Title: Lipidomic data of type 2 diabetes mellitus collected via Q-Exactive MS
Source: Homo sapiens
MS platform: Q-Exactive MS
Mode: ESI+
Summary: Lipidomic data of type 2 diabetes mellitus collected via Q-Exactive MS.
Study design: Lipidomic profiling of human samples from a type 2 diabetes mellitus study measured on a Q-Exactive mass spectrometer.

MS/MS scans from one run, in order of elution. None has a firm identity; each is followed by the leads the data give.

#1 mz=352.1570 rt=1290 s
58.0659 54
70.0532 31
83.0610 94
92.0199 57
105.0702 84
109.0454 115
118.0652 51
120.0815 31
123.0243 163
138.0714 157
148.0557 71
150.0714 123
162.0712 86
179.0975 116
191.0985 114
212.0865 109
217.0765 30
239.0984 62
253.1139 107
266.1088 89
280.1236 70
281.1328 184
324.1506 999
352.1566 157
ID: Fragments with one fitting formula: 118.0652 C8H8N+, 105.0702 C8H9+, 83.0610 C4H7N2+. Formula: undetermined. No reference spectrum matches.

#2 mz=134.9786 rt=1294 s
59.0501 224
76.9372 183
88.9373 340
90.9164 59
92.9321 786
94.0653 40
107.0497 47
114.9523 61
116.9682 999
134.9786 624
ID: Reads as inorganic or metal-containing ion.

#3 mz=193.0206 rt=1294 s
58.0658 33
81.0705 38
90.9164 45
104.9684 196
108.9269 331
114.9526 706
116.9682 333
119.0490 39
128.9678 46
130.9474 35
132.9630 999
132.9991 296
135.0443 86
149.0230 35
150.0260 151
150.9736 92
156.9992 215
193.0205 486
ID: Losses from the precursor: 2 H2O to 156.9992, C2H4O2 to 132.9991. Formula: undetermined. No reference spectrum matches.

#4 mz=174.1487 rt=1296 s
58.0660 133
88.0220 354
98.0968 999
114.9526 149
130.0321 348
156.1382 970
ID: The ion is C9H20NO2+.
Candidates for C9H21NO3 [M+H-H2O]+, with the chance of each: Triisopropanolamine, CC(O)CN(CC(C)O)CC(C)O: 0.30 | other: 0.70
Annotated peaks: m/z 58.0660 C3H8N+ (C6H12O2 lost) | m/z 98.0968 C6H12N+ (C3H8O2 lost) | m/z 156.1382 C9H18NO+ (H2O lost)

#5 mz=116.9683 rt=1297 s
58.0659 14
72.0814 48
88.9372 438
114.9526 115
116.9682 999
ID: Reads as inorganic or metal-containing ion.

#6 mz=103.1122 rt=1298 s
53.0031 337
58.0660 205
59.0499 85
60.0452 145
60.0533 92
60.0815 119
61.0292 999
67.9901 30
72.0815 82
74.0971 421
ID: Fragments with one fitting formula: 74.0971 C4H12N+, 72.0815 C4H10N+. Formula: undetermined. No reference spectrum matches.

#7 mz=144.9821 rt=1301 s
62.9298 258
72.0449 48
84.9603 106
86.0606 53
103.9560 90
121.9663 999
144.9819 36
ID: Reads as inorganic or metal-containing ion.

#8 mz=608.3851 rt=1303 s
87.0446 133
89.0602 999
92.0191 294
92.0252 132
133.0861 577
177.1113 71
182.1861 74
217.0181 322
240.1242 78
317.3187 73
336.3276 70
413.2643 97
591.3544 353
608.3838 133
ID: [M+NH4]+ of C26H54O14; probably HO-PEG13-OH, OCCOCCOCCOCCOCCOCCOCCOCCOCCOCCOCCOCCOCCO or a near isomer. Likely class: Organooxygen compounds.
Candidates for C26H54O14 [M+NH4]+, with the chance of each: HO-PEG13-OH, OCCOCCOCCOCCOCCOCCOCCOCCOCCOCCOCCOCCOCCO: 0.48 | other: 0.52
Annotated peaks: m/z 87.0446 C4H7O2+ | m/z 89.0602 C4H9O2+ | m/z 92.0252 C6H4O+• | m/z 133.0861 C6H13O3+ | m/z 240.1242 C12H18NO4+ | m/z 608.3838 C26H58NO14+ precursor

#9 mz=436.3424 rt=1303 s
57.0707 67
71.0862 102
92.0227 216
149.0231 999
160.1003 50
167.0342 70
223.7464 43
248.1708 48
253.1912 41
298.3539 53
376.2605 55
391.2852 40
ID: C26H46NO4+; most likely C26H42O4 as [M+NH4]+. No structure assigned. Likely class: Benzene and substituted derivatives.
Candidates for C26H42O4 [M+NH4]+, with the chance of each: Dinonyl phthalate, CCCCCCCCCOC(=O)c1ccccc1C(=O)OCCCCCCCCC: 0.11 | Octyl decyl phthalate, CCCCCCCCCCOC(=O)c1ccccc1C(=O)OCCCCCCCC: 0.05 | 1-O-heptyl 2-O-undecyl benzene-1,2-dicarboxylate, CCCCCCCCCCCOC(=O)c1ccccc1C(=O)OCCCCCCC: 0.04 | bis(2-ethylheptyl) benzene-1,2-dicarboxylate, CCCCCC(CC)COC(=O)c1ccccc1C(=O)OCC(CC)CCCCC: 0.03 | other: 0.77
Annotated peaks: m/z 57.0707 C4H9+ | m/z 71.0862 C5H11+ | m/z 149.0231 C8H5O3+ | m/z 167.0342 C8H7O4+ | m/z 391.2852 C24H39O4+ (C2H7N lost)

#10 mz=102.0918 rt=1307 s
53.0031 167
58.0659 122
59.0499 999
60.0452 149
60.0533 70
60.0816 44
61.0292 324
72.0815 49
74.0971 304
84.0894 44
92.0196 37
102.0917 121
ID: Best ion formula, uncertain: C5H12NO+.
Annotated peaks: m/z 58.0659 C3H8N+ (C2H4O lost) | m/z 59.0499 C3H7O+ (C2H5N lost) | m/z 60.0452 C2H6NO+ (C3H6 lost) | m/z 60.0816 C3H10N+ (C2H2O lost) | m/z 72.0815 C4H10N+ (CH2O lost) | m/z 74.0971 C4H12N+ (CO lost) | m/z 102.0917 C5H12NO+ precursor

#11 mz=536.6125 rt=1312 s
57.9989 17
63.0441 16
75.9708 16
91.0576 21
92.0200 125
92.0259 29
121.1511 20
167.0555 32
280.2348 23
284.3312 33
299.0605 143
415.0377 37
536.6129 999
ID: Best ion formula, uncertain: C37H78N+.

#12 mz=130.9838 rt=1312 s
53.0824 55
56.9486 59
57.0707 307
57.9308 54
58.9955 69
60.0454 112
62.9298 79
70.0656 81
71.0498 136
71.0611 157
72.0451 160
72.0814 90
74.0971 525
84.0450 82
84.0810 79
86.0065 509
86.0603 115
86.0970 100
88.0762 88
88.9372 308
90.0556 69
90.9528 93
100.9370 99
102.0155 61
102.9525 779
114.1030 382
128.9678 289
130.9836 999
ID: Losses from the precursor: C2H4 to 102.9525, C3H6 to 88.9372. Formula: undetermined. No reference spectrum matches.

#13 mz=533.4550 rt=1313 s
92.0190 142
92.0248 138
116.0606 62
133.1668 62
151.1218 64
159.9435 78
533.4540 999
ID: The ion is C32H62NaO4+. Another ion of the same compound would help confirm this.

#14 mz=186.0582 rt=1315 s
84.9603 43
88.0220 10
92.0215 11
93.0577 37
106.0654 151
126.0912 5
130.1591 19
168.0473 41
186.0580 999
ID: Best ion formula, uncertain: C8H12NO2S+.
Annotated peaks: m/z 88.0220 C3H6NS+ (C5H6O2 lost) | m/z 93.0577 C6H7N+• | m/z 106.0654 C7H8N+ (CH4O2S lost) | m/z 168.0473 C8H10NOS+ (H2O lost) | m/z 186.0580 C8H12NO2S+ precursor

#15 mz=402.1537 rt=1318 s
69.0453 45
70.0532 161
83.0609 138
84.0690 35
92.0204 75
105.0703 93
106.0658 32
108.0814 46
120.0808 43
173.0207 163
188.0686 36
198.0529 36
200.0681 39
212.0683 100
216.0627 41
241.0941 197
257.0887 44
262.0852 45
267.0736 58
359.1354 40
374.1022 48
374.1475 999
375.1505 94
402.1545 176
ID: Fragments with one fitting formula: 105.0703 C8H9+, 83.0609 C4H7N2+. Candidate ion formulas, none certain: C15H22ClN9NaO+ 0.36. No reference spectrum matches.

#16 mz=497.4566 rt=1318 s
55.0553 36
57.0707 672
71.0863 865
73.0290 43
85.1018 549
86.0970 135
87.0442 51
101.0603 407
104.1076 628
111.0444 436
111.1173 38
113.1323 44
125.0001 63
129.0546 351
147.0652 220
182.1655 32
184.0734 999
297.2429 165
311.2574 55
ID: Fragments with one fitting formula: 129.0546 C6H9O3+, 111.0444 C6H7O2+, 104.1076 C5H14NO+, 101.0603 C5H9O2+, 87.0442 C4H7O2+, 86.0970 C5H12N+, 85.1018 C6H13+. Formula: undetermined. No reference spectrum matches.

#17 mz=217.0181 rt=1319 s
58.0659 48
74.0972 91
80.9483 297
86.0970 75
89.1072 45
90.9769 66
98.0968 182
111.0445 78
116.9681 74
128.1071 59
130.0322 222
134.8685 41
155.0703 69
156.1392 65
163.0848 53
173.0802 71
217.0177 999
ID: Reads as inorganic or metal-containing ion. This scan alone may not settle the call.

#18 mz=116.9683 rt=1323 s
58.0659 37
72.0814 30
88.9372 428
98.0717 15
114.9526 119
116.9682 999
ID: Reads as inorganic or metal-containing ion.

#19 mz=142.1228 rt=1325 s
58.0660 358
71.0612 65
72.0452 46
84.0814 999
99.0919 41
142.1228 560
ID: C8H16NO+; most likely C8H15NO as [M+H]+. No structure assigned.
Annotated peaks: m/z 58.0660 C3H8N+ (C5H8O lost) | m/z 72.0452 C3H6NO+ (C5H10 lost) | m/z 84.0814 C5H10N+ (C3H6O lost) | m/z 142.1228 C8H16NO+ precursor
